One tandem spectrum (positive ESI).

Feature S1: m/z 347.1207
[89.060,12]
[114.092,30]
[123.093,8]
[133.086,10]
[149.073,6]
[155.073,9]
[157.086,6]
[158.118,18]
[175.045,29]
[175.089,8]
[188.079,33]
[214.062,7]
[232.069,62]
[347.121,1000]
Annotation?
By mass alone: 123.093 C7H11N2+, 89.060 C4H9O2+. Tentative formulas, best first: C12H19N4O8+ (score 0.17, explains 92%). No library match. Observed at 170 s.

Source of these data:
Sample origin: Homo sapiens
Acquired on: Q Exactive
Study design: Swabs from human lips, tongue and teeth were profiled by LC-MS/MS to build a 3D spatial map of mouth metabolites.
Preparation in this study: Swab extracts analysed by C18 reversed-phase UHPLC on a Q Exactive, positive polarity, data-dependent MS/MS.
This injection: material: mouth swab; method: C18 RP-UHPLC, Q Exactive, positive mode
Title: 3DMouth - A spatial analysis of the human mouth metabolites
Tags: Human, Swab, Mouth, Teeth
